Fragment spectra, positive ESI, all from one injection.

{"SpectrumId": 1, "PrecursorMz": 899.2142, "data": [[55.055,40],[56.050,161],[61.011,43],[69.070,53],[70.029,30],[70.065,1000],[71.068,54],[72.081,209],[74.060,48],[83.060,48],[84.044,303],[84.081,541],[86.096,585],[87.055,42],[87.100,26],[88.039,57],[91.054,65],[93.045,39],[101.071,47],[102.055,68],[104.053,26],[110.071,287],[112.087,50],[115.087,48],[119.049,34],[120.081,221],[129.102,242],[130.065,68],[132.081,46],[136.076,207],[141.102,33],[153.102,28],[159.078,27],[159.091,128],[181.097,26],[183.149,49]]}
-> Low-mass fragments fit 159.091 C10H11N2+, 136.076 C8H10NO+, 130.065 C9H8N+, 110.071 C5H8N3+, 102.055 C4H8NO2+, 91.054 C7H7+, 88.039 C3H6NO2+, 86.096 C5H12N+, 84.081 C5H10N+, 84.044 C4H6NO+, 72.081 C4H10N+, 70.065 C4H8N+, 69.070 C5H9+, 56.050 C3H6N+. Often a marker: 136.076 (tyrosine immonium), 110.071 (histidine immonium), 86.096 (leucine or isoleucine immonium); isomers are possible. It comes off at 5.0 min.

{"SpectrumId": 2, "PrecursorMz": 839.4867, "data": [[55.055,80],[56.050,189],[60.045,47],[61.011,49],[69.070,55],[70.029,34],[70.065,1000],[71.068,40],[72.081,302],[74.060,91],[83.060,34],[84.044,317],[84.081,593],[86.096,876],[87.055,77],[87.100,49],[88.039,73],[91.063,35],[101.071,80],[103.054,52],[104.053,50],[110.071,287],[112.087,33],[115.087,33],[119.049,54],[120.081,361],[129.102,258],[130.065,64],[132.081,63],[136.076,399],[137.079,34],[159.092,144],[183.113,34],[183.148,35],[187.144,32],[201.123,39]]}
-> Low-mass fragments fit 159.092 C10H11N2+, 136.076 C8H10NO+, 132.081 C9H10N+, 130.065 C9H8N+, 110.071 C5H8N3+, 103.054 C8H7+, 101.071 C4H9N2O+, 88.039 C3H6NO2+, 87.055 C3H7N2O+, 86.096 C5H12N+, 84.081 C5H10N+, 84.044 C4H6NO+, 74.060 C3H8NO+, 72.081 C4H10N+, 70.065 C4H8N+, 69.070 C5H9+, 56.050 C3H6N+, 55.055 C4H7+. Often a marker: 136.076 (tyrosine immonium), 110.071 (histidine immonium), 86.096 (leucine or isoleucine immonium); isomers are possible. It comes off at 5.0 min.

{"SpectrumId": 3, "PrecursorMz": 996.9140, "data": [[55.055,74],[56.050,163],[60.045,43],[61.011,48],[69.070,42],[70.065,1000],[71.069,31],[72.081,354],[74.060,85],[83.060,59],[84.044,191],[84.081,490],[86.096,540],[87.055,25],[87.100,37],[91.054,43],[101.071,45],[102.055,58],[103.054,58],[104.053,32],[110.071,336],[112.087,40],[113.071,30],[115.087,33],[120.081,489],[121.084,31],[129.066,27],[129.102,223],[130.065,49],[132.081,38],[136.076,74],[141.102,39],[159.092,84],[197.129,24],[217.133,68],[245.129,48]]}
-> Low-mass fragments fit 159.092 C10H11N2+, 136.076 C8H10NO+, 110.071 C5H8N3+, 103.054 C8H7+, 102.055 C4H8NO2+, 86.096 C5H12N+, 84.081 C5H10N+, 84.044 C4H6NO+, 83.060 C4H7N2+, 74.060 C3H8NO+, 72.081 C4H10N+, 70.065 C4H8N+, 56.050 C3H6N+, 55.055 C4H7+. Often a marker: 110.071 (histidine immonium), 86.096 (leucine or isoleucine immonium), 84.081 (lysine or pipecolate immonium); isomers are possible. It comes off at 5.0 min.

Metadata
Organism or sample type: Mus musculus
MS platform: Q Exactive
Sample metadata: material: liver; extract: 70% methanol
Project: BAAT knockout mouse metabolome
Keywords: Mouse, bile acid, BAAT
MassIVE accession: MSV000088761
